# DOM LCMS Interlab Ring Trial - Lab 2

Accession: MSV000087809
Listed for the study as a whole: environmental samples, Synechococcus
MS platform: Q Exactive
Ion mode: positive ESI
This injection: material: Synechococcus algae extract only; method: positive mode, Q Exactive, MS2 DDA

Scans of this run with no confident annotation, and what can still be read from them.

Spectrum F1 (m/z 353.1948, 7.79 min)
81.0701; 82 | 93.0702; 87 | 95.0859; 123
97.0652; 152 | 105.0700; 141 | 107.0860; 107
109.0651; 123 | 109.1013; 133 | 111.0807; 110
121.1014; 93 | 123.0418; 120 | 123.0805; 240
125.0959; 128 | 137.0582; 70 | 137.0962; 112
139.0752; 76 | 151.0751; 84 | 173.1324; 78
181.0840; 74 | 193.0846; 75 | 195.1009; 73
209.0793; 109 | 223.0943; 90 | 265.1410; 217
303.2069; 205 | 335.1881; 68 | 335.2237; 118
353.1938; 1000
Fragments with one fitting formula: 173.1324 C13H17+, 111.0807 C7H11O+, 109.1013 C8H13+, 109.0651 C7H9O+, 107.0860 C8H11+, 105.0700 C8H9+, 97.0652 C6H9O+, 95.0859 C7H11+, 93.0702 C7H9+, 81.0701 C6H9+.

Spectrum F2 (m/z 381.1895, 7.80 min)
69.0698; 60 [C5H9+] | 95.0857; 109 [C7H11+] | 97.0648; 174 [C6H9O+]
99.0443; 132 [C5H7O2+] | 107.0858; 72 [C8H11+] | 109.0651; 110 [C7H9O+]
109.1015; 105 [C8H13+] | 111.0806; 104 [C7H11O+] | 113.0602; 62 [C6H9O2+]
121.1017; 89 | 123.0418; 93 [C5H8NaO2+] | 123.0806; 267
137.0957; 92 | 149.0962; 71 [C10H13O+] | 169.0858; 77 [C9H13O3+]
179.1050; 132 [C9H16NaO2+] | 195.1001; 59 [C9H16NaO3+] | 209.0784; 221 [C9H14NaO4+]
267.1221; 64 [C14H19O5+] | 293.1385; 59 [C16H21O5+ (C2H9NaO2 lost)] | 293.1700; 66
307.1522; 73 [C15H24NaO5+ (C3H6O2 lost)] | 321.1677; 59 [C16H26NaO5+ (C2H4O2 lost)] | 323.1476; 57 [C15H24NaO6+ (C3H6O lost)]
345.1680; 71 | 363.1768; 70 [C18H28NaO6+ (H2O lost)] | 363.2181; 77
381.1876; 1000 [C18H30NaO7+ (precursor)]
Likely formula C18H30O7 ([M+Na]+, ion C18H30NaO7+). Another ion of the same compound would help confirm this. Confidence 0.77.

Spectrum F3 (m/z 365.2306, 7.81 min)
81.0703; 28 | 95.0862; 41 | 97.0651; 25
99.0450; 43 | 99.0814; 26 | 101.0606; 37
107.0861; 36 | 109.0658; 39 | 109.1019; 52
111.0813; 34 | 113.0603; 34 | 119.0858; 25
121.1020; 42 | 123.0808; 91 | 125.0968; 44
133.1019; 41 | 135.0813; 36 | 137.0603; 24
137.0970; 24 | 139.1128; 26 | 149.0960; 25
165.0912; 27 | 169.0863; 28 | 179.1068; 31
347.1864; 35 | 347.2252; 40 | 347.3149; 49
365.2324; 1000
Fragments with one fitting formula: 169.0863 C9H13O3+, 149.0960 C10H13O+, 137.0603 C8H9O2+, 133.1019 C10H13+, 119.0858 C9H11+, 113.0603 C6H9O2+, 109.1019 C8H13+, 107.0861 C8H11+, 97.0651 C6H9O+, 95.0862 C7H11+, 81.0703 C6H9+.

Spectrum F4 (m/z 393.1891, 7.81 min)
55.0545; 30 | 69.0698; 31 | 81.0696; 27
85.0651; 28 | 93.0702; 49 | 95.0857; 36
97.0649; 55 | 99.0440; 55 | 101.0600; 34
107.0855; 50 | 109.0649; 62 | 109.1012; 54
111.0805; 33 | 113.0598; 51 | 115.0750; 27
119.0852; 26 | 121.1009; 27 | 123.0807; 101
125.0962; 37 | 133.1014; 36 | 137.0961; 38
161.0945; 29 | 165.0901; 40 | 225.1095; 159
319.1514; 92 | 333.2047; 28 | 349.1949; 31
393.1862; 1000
Fragments with one fitting formula: 133.1014 C10H13+, 119.0852 C9H11+, 113.0598 C6H9O2+, 111.0805 C7H11O+, 109.1012 C8H13+, 109.0649 C7H9O+, 107.0855 C8H11+, 101.0600 C5H9O2+, 99.0440 C5H7O2+, 97.0649 C6H9O+, 95.0857 C7H11+, 93.0702 C7H9+, 85.0651 C5H9O+, 81.0696 C6H9+, 69.0698 C5H9+, 55.0545 C4H7+. Formula candidates: C19H30NaO7+ (score 0.11, explains 92%).

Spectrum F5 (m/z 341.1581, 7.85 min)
69.0698; 80 [C5H9+] | 81.0700; 84 [C6H9+] | 93.0702; 92 [C7H9+]
95.0856; 202 [C7H11+] | 97.0652; 251 [C6H9O+] | 99.0445; 87 [C5H7O2+]
99.0808; 110 [C6H11O+] | 101.0601; 68 [C5H9O2+] | 107.0859; 74 [C8H11+]
109.0650; 103 [C7H9O+] | 109.1016; 132 [C8H13+] | 111.0808; 93 [C7H11O+]
113.0599; 96 [C6H9O2+] | 115.0755; 73 [C6H11O2+] | 121.1013; 129
123.0417; 82 [C5H8NaO2+] | 123.0804; 228 | 133.1012; 77 [C10H13+]
135.0804; 69 [C9H11O+] | 137.0581; 74 [C6H10NaO2+] | 137.0957; 170
139.0749; 67 [C8H11O2+] | 181.0838; 112 [C8H14NaO3+] | 183.0623; 176 [C7H12NaO4+]
197.0786; 96 [C8H14NaO4+] | 209.0781; 239 [C9H14NaO4+] | 253.1414; 85 [C12H22NaO4+ (C3H4O3 lost)]
341.1572; 1000 [C15H26NaO7+ (precursor)]
Tentative composition C15H26NaO7+. Another ion of the same compound would help confirm this. Confidence 0.79.

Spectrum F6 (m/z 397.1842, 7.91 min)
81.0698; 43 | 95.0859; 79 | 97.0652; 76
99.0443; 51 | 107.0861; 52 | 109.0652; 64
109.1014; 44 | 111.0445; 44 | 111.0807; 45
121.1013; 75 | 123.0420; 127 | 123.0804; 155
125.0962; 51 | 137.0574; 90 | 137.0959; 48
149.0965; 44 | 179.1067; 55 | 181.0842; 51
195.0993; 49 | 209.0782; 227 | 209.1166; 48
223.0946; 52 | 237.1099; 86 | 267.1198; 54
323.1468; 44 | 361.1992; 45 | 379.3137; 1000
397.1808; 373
Likely formula C18H30O8 ([M+Na]+, ion C18H30NaO8+).

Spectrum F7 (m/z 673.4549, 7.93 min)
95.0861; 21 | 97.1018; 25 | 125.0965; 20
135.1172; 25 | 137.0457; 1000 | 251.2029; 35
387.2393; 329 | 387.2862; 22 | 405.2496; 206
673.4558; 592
Fragments with one fitting formula: 137.0457 C5H5N4O+. Formula candidates: C37H61N4O7+ (score 0.19, explains 96%).

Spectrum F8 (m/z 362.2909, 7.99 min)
55.0545; 63 [C4H7+] | 67.0543; 213 [C5H7+] | 71.0856; 101 [C5H11+]
81.0700; 122 [C6H9+] | 83.0855; 97 [C6H11+] | 93.0700; 105 [C7H9+]
95.0858; 113 [C7H11+] | 97.0651; 122 [C6H9O+] | 97.1015; 168 [C7H13+]
99.0444; 123 [C5H7O2+] | 99.0807; 121 [C6H11O+] | 107.0858; 102 [C8H11+]
109.1014; 415 [C8H13+] | 113.0598; 68 [C6H9O2+] | 121.1014; 71
123.0806; 93 | 125.0961; 205 | 135.1165; 64 [C10H15+]
137.0961; 84 | 149.1326; 101 [C11H17+] | 153.0912; 68 [C9H13O2+]
155.1065; 198 [C9H15O2+] | 173.1171; 1000 [C9H17O3+] | 187.1327; 552 [C10H19O3+]
195.1376; 87 [C12H19O2+] | 203.1272; 196 [C10H19O4+] | 277.2164; 317 [C18H29O2+ (CH11NO3 lost)]
309.2421; 134 [C19H33O3+ (2 H2O + NH3 lost)]
Probably FA 19:1;O3, C19H36O5, as [M+NH4]+. Confidence 0.78.

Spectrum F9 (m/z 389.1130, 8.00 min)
59.0493; 53 [C3H7O+] | 71.0491; 28 [C4H7O+] | 85.0650; 33 [C5H9O+]
93.0703; 38 [C7H9+] | 95.0493; 36 [C6H7O+] | 95.0858; 44 [C7H11+]
97.0651; 79 [C6H9O+] | 99.0443; 46 [C5H7O2+] | 101.0602; 27 [C5H9O2+]
107.0859; 36 [C8H11+] | 109.0650; 40 [C7H9O+] | 109.1014; 46 [C8H13+]
111.0437; 28 [C6H7O2+] | 111.0804; 29 [C7H11O+] | 113.0598; 90 [C6H9O2+]
114.0634; 42 | 115.0757; 34 [C6H11O2+] | 121.1009; 48
123.0419; 32 [C5H8NaO2+] | 123.0807; 71 | 125.0960; 48
149.0965; 33 [C10H13O+] | 151.1122; 39 [C10H15O+] | 169.0858; 54 [C9H13O3+]
228.1320; 26 | 273.0288; 465 [C12H11NaO4P+] | 314.0566; 31
389.1126; 1000 [C18H23NaO6P+ (precursor)]
Tentative composition C18H23NaO6P+. Another ion of the same compound would help confirm this. Confidence 0.73.

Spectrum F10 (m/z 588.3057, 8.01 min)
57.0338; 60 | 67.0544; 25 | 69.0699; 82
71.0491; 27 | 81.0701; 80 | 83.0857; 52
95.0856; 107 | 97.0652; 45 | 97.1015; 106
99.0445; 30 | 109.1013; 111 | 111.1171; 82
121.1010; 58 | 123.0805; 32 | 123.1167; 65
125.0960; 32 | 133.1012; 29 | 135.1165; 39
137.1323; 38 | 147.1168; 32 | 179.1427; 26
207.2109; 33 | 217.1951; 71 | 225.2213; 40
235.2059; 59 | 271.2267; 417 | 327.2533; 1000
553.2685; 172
Mass differences fit H2O + NH3 to 553.2685. Fragments with one fitting formula: 123.1167 C9H15+, 111.1171 C8H15+, 109.1013 C8H13+, 97.1015 C7H13+, 95.0856 C7H11+, 83.0857 C6H11+, 81.0701 C6H9+, 69.0699 C5H9+, 57.0338 C3H5O+.

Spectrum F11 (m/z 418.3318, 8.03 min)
57.0702; 78 [C4H9+] | 71.0855; 67 [C5H11+] | 81.0700; 73 [C6H9+]
93.0703; 56 [C7H9+] | 95.0859; 77 [C7H11+] | 97.0651; 182 [C6H9O+]
99.0443; 160 [C5H7O2+] | 99.0809; 61 [C6H11O+] | 101.0599; 72 [C5H9O2+]
108.0811; 46 [C7H10N+] | 109.0650; 79 [C7H9O+] | 109.1014; 49 [C8H13+]
111.0808; 66 [C7H11O+] | 113.0595; 84 [C6H9O2+] | 115.0756; 55 [C6H11O2+]
121.1010; 75 | 122.0965; 740 [C8H12N+] | 123.0805; 174
123.1171; 47 [C9H15+] | 125.0961; 51 | 136.0617; 420
136.1114; 68 [C9H14N+] | 137.0965; 55 | 141.0908; 54 [C8H13O2+]
141.1275; 60 [C9H17O+] | 157.0861; 57 [C8H13O3+] | 169.0864; 77 [C9H13O3+]
418.3322; 1000 [C26H44NO3+ (precursor)]
Tentative composition C26H44NO3+. Confidence 0.82.

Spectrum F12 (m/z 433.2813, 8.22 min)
57.0701; 66 [C4H9+] | 67.0542; 23 | 71.0856; 36
81.0701; 23 | 83.0858; 21 | 95.0856; 40
97.0651; 39 | 99.0442; 26 | 101.0600; 22
107.0858; 21 | 109.1015; 33 | 111.0809; 21
113.0599; 21 | 121.1013; 31 | 123.0418; 72
123.0805; 36 | 123.0919; 31 | 125.0964; 27
127.1117; 32 | 135.1168; 21 | 136.0616; 32
136.1120; 91 [C9H14N+] | 137.0457; 1000 [C5H5N4O+] | 137.1160; 42
197.0785; 26 | 415.2701; 146 [C23H35N4O3+ (H2O lost)] | 433.2792; 217 [C23H37N4O4+ (precursor)]
Tentative composition C23H37N4O4+. Confidence 0.66.

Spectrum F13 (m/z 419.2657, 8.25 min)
57.0702; 24 | 67.0544; 22 | 71.0856; 69 [C5H11+]
81.0700; 24 | 85.1014; 24 | 95.0860; 27
97.0651; 32 | 97.1015; 27 | 99.0442; 21
99.0806; 34 | 107.0858; 27 | 109.1013; 29
123.0804; 23 | 125.0961; 46 | 136.1125; 22
137.0457; 1000 [C5H5N4O+] | 149.0234; 27 | 251.2011; 22
387.2390; 225 [C21H31N4O3+ (CH4O lost)] | 419.2653; 244 [C22H35N4O4+ (precursor)]
Likely formula C22H34N4O4 ([M+H]+, ion C22H35N4O4+). Confidence 0.85.

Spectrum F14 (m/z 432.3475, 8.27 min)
57.0701; 75 [C4H9+] | 67.0543; 34 [C5H7+] | 71.0856; 93 [C5H11+]
81.0700; 64 [C6H9+] | 93.0699; 22 | 95.0858; 28
97.0651; 39 [C6H9O+] | 99.0443; 37 [C5H7O2+] | 109.0650; 21
109.1014; 25 | 111.0808; 21 | 113.0599; 26
115.0758; 17 | 121.1013; 32 | 122.0968; 19
123.0805; 49 | 123.1171; 31 | 125.0961; 19
136.0617; 494 | 136.1120; 826 [C9H14N+] | 137.0959; 17
141.1273; 62 [C9H17O+] | 150.0774; 22 | 150.1279; 20
169.0860; 21 | 432.3472; 1000 [C27H46NO3+ (precursor)]
Tentative composition C27H46NO3+. Confidence 0.65.

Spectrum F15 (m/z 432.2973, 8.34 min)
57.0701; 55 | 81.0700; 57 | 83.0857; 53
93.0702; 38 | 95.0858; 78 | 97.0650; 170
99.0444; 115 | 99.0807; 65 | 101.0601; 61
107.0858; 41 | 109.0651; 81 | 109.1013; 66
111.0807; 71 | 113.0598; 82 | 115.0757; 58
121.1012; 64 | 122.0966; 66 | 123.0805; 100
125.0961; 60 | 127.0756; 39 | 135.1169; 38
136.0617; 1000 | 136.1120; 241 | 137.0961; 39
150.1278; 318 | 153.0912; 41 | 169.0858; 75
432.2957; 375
Fragments with one fitting formula: 150.1278 C10H16N+, 136.1120 C9H14N+, 136.0617 C5H6N5+, 122.0966 C8H12N+, 115.0757 C6H11O2+, 113.0598 C6H9O2+, 111.0807 C7H11O+, 109.1013 C8H13+, 109.0651 C7H9O+, 101.0601 C5H9O2+, 99.0807 C6H11O+, 99.0444 C5H7O2+, 97.0650 C6H9O+, 95.0858 C7H11+, 83.0857 C6H11+, 81.0700 C6H9+, 57.0701 C4H9+. Often a marker: 136.0617 (protonated adenine); isomers are possible. Formula candidates: C23H38N5O3+ (score 0.49, explains 100%).
